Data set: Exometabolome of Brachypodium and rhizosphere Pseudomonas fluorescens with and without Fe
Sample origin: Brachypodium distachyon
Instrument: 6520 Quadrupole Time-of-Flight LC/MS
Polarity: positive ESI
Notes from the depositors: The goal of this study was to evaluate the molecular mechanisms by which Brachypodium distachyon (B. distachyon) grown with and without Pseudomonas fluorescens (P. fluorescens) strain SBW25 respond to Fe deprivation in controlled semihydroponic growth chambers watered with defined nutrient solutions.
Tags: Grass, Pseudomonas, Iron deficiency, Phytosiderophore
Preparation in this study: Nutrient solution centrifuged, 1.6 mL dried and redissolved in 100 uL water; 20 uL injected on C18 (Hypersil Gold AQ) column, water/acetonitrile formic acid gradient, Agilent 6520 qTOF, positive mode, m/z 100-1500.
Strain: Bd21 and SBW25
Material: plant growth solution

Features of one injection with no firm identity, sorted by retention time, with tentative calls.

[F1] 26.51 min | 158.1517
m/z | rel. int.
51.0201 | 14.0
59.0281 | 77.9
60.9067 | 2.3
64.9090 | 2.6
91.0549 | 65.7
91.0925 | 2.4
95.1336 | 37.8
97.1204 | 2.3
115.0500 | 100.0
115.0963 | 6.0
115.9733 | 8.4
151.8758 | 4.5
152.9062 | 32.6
Ion formula probably C9H20NO+. This scan alone may not settle the call. Much of the strong signal is not assigned to this ion.

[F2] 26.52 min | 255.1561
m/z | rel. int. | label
57.0696 | 100.0 | C4H9+
69.0322 | 14.0 | C4H5O+
70.0740 | 21.0 | 
81.0703 | 20.7 | C6H9+
84.0444 | 20.7 | 
85.0264 | 22.3 | 
89.0198 | 12.8 | 
93.0687 | 40.6 | C7H9+
95.0845 | 20.4 | C7H11+
107.0811 | 19.9 | 
109.0996 | 21.3 | C8H13+
111.0439 | 41.1 | C6H7O2+
123.1139 | 14.4 | 
139.0737 | 20.5 | C8H11O2+
141.8295 | 14.5 | 
149.1298 | 22.3 | 
151.1448 | 36.8 | 
191.1397 | 15.6 | 
Ion formula probably C14H23O4+. This scan alone may not settle the call.
Chance of each structure for C14H22O4 [M+H]+: CCC(C)C(=O)OC1(C)CCC2CC1(C)OC2=O 0.07; diethyl bicyclo[2.2.2]octane-1,4-dicarboxylate, CCOC(=O)C12CCC(C(=O)OCC)(CC1)CC2 0.03; CCC(C)C(=O)OC(C)C1OC(=O)C2CCCC21 0.03; other 0.87

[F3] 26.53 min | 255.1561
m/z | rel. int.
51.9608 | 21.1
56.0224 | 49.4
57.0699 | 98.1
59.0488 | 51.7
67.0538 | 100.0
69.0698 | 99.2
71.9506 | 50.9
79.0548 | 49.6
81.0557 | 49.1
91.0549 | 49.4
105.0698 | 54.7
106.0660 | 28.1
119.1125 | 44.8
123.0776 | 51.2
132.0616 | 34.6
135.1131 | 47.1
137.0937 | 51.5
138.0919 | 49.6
Ion formula probably C14H23O4+. This scan alone may not settle the call.

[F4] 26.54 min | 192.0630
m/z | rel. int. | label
58.0620 | 7.3 | 
81.0701 | 7.4 | 
83.0861 | 8.1 | 
91.0531 | 7.6 | C7H7+
93.0325 | 14.4 | C6H5O+ loss of C4H5NO2
100.9916 | 7.4 | 
105.0695 | 28.9 | C8H9+ loss of C2HNO3
107.0461 | 18.0 | 
111.0461 | 7.2 | 
111.0799 | 8.0 | 
119.0486 | 7.2 | C8H7O+ loss of C2H3NO2
120.0433 | 22.6 | C7H6NO+ loss of C3H4O2
121.0267 | 100.0 | C7H5O2+ loss of C3H5NO
121.0800 | 8.9 | 
135.0772 | 7.7 | 
146.0600 | 14.0 | 
162.0526 | 37.0 | C9H8NO2+ loss of CH2O
192.0620 | 9.3 | precursor
Ion formula probably C10H10NO3+.

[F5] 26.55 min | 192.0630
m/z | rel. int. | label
51.0232 | 23.0 | C4H3+
55.0526 | 22.2 | 
58.9582 | 22.2 | 
63.9679 | 24.5 | 
65.0383 | 100.0 | C5H5+
67.0534 | 22.2 | C5H7+
76.0184 | 21.9 | 
77.0396 | 23.1 | 
78.0766 | 10.2 | 
79.0518 | 22.2 | 
80.0618 | 22.3 | 
92.0479 | 46.6 | C6H6N+
92.9388 | 18.9 | 
94.0564 | 22.0 | 
104.0243 | 22.1 | C7H4O+•
120.0430 | 58.3 | C7H6NO+ loss of C3H4O2
121.0270 | 85.6 | C7H5O2+ loss of C3H5NO
121.0440 | 40.6 | 
Ion C10H10NO3+, likely [M+H]+ of C10H9NO3; structure open. This scan alone may not settle the call.

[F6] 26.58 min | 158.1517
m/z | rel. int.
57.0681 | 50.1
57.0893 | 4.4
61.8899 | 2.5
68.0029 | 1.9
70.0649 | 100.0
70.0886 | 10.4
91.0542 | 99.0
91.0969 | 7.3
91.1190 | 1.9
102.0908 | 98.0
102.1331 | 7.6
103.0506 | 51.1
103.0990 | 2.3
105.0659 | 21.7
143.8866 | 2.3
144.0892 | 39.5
Ion formula probably C9H20NO+. This scan alone may not settle the call. Much of the strong signal is not assigned to this ion.

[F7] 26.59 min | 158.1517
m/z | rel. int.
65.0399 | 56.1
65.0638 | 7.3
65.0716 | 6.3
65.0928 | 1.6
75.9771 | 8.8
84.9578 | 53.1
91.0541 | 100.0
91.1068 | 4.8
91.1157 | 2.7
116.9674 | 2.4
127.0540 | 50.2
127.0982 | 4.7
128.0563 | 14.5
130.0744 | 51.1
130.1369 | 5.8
Ion formula probably C9H20NO+. This scan alone may not settle the call. Much of the strong signal is not assigned to this ion.

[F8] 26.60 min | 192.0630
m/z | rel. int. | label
59.0484 | 8.5 | 
70.9567 | 8.2 | 
83.0852 | 8.8 | 
85.0279 | 11.1 | C4H5O2+
95.0597 | 8.5 | 
97.0512 | 8.4 | 
107.0479 | 17.3 | C7H7O+ loss of C3H3NO2
119.0464 | 8.6 | 
119.0808 | 8.5 | 
120.0430 | 49.2 | C7H6NO+ loss of C3H4O2
121.0274 | 100.0 | C7H5O2+ loss of C3H5NO
121.0978 | 9.9 | 
123.0786 | 8.2 | 
131.0835 | 8.4 | 
134.0648 | 11.7 | 
137.0951 | 17.9 | 
162.0515 | 40.5 | 
192.0601 | 13.1 | 
Ion formula probably C10H10NO3+. This scan alone may not settle the call.

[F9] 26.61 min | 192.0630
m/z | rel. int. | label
58.9590 | 7.3 | 
65.0379 | 100.0 | C5H5+
65.0717 | 5.1 | 
65.0921 | 5.8 | 
66.0410 | 11.8 | 
77.0324 | 7.8 | 
79.0521 | 22.5 | 
80.0238 | 11.4 | 
91.0554 | 11.7 | 
93.0322 | 47.8 | C6H5O+ loss of C4H5NO2
93.0740 | 1.8 | 
102.0301 | 12.0 | 
103.0358 | 12.7 | 
107.0459 | 22.6 | 
115.0511 | 11.4 | 
121.0265 | 34.4 | C7H5O2+ loss of C3H5NO
121.1470 | 3.1 | 
133.0486 | 11.3 | 
Ion formula probably C10H10NO3+. This scan alone may not settle the call.

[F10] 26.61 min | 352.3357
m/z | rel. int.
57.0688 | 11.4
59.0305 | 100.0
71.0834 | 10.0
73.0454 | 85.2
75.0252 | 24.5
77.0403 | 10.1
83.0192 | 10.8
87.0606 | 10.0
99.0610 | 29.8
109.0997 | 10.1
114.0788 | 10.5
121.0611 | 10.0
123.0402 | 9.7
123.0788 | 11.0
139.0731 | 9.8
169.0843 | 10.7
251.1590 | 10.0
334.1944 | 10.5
Fragments with one fitting formula: 109.0997 C8H13+, 57.0688 C4H9+.

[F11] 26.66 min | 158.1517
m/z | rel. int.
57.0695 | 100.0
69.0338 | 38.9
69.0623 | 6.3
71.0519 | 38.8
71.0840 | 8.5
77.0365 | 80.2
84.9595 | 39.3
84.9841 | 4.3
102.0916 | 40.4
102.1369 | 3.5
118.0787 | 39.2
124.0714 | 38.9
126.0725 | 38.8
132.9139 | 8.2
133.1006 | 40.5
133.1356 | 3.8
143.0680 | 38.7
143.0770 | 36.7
Ion formula probably C9H20NO+. This scan alone may not settle the call. Much of the strong signal is not assigned to this ion.

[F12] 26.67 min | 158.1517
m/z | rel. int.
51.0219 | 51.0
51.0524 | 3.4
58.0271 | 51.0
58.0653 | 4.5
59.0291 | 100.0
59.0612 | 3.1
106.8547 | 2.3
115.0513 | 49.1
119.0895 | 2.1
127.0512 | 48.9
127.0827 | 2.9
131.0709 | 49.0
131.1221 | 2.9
Ion formula probably C9H20NO+. This scan alone may not settle the call. Much of the strong signal is not assigned to this ion.

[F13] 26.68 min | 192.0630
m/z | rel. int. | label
53.0381 | 7.3 | C4H5+
65.0383 | 14.5 | C5H5+
67.0540 | 8.1 | C5H7+
69.0669 | 7.4 | 
88.9674 | 7.5 | 
91.0508 | 7.3 | 
107.0490 | 10.2 | C7H7O+ loss of C3H3NO2
111.0792 | 8.0 | 
119.0846 | 7.5 | 
120.0437 | 21.4 | C7H6NO+ loss of C3H4O2
121.0270 | 100.0 | C7H5O2+ loss of C3H5NO
124.0807 | 7.5 | 
133.0625 | 7.4 | 
149.0397 | 7.5 | 
150.1318 | 7.9 | 
162.0530 | 38.7 | C9H8NO2+ loss of CH2O
163.0528 | 8.2 | 
192.0596 | 12.4 | 
Ion formula probably C10H10NO3+.

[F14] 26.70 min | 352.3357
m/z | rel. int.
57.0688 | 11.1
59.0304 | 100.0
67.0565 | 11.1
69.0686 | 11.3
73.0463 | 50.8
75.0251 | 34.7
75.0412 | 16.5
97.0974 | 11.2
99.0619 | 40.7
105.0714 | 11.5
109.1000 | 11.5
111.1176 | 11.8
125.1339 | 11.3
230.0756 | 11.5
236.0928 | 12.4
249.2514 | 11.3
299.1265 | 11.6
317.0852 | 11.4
Fragments with one fitting formula: 109.1000 C8H13+, 69.0686 C5H9+, 57.0688 C4H9+.

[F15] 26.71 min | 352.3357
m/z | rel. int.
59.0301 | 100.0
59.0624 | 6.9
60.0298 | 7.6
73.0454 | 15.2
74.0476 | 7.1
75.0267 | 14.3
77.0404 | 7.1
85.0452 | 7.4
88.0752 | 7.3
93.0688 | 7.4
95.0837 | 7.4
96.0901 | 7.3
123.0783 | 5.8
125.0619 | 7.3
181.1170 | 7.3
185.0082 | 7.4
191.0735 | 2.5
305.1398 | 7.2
Fragments with one fitting formula: 93.0688 C7H9+, 88.0752 C4H10NO+.

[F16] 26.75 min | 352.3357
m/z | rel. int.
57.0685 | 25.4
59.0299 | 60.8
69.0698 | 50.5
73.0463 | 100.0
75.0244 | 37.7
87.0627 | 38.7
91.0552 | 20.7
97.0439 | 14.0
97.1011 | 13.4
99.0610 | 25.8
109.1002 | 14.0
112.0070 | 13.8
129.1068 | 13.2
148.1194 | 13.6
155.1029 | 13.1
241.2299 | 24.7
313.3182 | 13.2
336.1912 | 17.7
Fragments with one fitting formula: 109.1002 C8H13+, 97.1011 C7H13+, 69.0698 C5H9+, 57.0685 C4H9+.

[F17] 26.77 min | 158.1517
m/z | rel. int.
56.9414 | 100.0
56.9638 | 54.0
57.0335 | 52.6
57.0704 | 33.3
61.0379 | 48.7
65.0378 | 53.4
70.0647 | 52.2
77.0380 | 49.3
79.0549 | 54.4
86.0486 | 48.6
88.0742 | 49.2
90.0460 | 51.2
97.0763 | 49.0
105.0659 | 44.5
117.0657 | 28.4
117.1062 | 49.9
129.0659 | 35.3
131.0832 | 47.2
Fragments with one fitting formula: 88.0742 C4H10NO+, 70.0647 C4H8N+.

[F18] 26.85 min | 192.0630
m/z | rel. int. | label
65.0379 | 31.7 | C5H5+
79.0537 | 11.7 | C6H7+
83.0841 | 11.5 | 
93.0333 | 15.2 | C6H5O+ loss of C4H5NO2
102.0335 | 12.0 | C7H4N+ loss of C3H6O3
106.0625 | 12.5 | 
107.0484 | 19.0 | C7H7O+ loss of C3H3NO2
109.0633 | 11.9 | C7H9O+ loss of C3HNO2
120.0430 | 29.2 | C7H6NO+ loss of C3H4O2
121.0270 | 100.0 | C7H5O2+ loss of C3H5NO
122.0298 | 30.9 | 
134.0587 | 16.6 | C8H8NO+ loss of C2H2O2
135.0424 | 11.5 | C8H7O2+ loss of C2H3NO
137.0947 | 19.7 | 
153.1263 | 11.7 | 
162.0547 | 62.7 | C9H8NO2+ loss of CH2O
165.1257 | 11.5 | 
192.0634 | 47.3 | precursor
Ion C10H10NO3+, likely [M+H]+ of C10H9NO3; structure open. This scan alone may not settle the call.

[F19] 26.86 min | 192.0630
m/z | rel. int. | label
53.0387 | 10.5 | C4H5+
58.9600 | 10.3 | 
65.0383 | 100.0 | C5H5+
65.0718 | 8.2 | 
67.0528 | 6.4 | C5H7+
71.9510 | 10.3 | 
74.9788 | 4.8 | 
77.0375 | 30.9 | C6H5+
77.0748 | 1.7 | 
91.0523 | 10.2 | 
93.0348 | 10.9 | 
93.0741 | 1.2 | 
121.0271 | 50.0 | C7H5O2+ loss of C3H5NO
121.0607 | 3.1 | 
121.0747 | 3.1 | 
133.0515 | 10.2 | C8H7NO+•
176.8135 | 9.3 | 
190.0735 | 10.2 | 
Ion C10H10NO3+, likely [M+H]+ of C10H9NO3; structure open. This scan alone may not settle the call.

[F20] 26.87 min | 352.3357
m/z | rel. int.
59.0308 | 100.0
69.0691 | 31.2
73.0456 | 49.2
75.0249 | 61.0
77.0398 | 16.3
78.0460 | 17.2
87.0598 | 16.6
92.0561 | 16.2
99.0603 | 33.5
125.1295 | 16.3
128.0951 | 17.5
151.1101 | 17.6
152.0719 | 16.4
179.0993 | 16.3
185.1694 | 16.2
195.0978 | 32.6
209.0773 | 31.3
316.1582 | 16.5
Fragments with one fitting formula: 69.0691 C5H9+.

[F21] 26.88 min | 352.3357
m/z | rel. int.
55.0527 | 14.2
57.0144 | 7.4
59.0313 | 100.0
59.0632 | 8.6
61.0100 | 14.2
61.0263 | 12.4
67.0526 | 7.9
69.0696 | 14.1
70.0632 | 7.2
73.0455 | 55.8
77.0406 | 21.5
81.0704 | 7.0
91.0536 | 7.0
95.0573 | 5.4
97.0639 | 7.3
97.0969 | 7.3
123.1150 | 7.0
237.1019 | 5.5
Fragments with one fitting formula: 91.0536 C7H7+, 69.0696 C5H9+, 55.0527 C4H7+.

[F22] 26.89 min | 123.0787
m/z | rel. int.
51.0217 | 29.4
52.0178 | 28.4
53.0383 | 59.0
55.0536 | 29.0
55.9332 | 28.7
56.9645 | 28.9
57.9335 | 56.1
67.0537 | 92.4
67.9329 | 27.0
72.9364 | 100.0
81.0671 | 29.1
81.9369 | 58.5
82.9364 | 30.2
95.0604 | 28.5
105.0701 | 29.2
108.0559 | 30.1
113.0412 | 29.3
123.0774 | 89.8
Fragments with one fitting formula: 95.0604 C5H7N2+, 67.0537 C5H7+, 55.0536 C4H7+, 53.0383 C4H5+, 52.0178 C3H2N+.

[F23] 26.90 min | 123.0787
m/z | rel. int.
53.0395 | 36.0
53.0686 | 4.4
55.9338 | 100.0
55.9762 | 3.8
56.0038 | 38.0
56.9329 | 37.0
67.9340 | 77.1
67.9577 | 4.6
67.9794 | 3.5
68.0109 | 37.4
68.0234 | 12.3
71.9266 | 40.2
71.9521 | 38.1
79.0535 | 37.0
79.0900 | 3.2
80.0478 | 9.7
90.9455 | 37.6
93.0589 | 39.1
Ion formula probably C8H11O+. This scan alone may not settle the call. Much of the strong signal is not assigned to this ion.

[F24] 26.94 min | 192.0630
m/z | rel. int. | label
65.0369 | 14.6 | 
67.0537 | 7.6 | C5H7+
71.9386 | 7.2 | 
91.0544 | 7.4 | C7H7+
92.0485 | 7.1 | C6H6N+
93.0693 | 7.0 | C7H9+ loss of C3HNO3
107.0466 | 13.7 | 
120.0419 | 14.5 | 
121.0267 | 100.0 | C7H5O2+ loss of C3H5NO
122.0299 | 7.2 | 
132.0527 | 7.1 | 
133.0610 | 7.2 | 
134.0575 | 13.3 | 
135.0418 | 19.0 | 
138.0911 | 7.1 | 
153.0164 | 7.0 | 
162.0536 | 51.4 | C9H8NO2+ loss of CH2O
192.0597 | 16.1 | 
Ion formula probably C10H10NO3+. This scan alone may not settle the call.
Chance of each structure for C10H9NO3 [M+H]+: 4-[5-(hydroxymethyl)-1,3-oxazol-2-yl]phenol, OCc1cnc(-c2ccc(O)cc2)o1 0.08; 3-[5-(hydroxymethyl)-1,3-oxazol-2-yl]phenol, OCc1cnc(-c2cccc(O)c2)o1 0.03; 2-(oxiran-2-ylmethyl)-1,2-benzoxazol-3-one, O=c1c2ccccc2on1CC1CO1 0.03; other 0.86

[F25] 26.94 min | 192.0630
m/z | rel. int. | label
51.0206 | 18.2 | 
53.0376 | 18.3 | C4H5+
65.0382 | 100.0 | C5H5+
66.0397 | 28.5 | 
76.0177 | 18.3 | 
77.0375 | 19.8 | C6H5+
81.0282 | 18.2 | 
91.0514 | 9.2 | 
93.0313 | 30.4 | 
102.0336 | 36.7 | C7H4N+ loss of C3H6O3
106.0639 | 20.4 | C7H8N+ loss of C3H2O3
107.0438 | 14.9 | 
108.0521 | 8.7 | 
120.0411 | 13.8 | 
121.0254 | 19.6 | 
122.0335 | 19.2 | 
146.0778 | 6.1 | 
176.0575 | 18.3 | 
Ion C10H10NO3+, likely [M+H]+ of C10H9NO3; structure open. This scan alone may not settle the call.
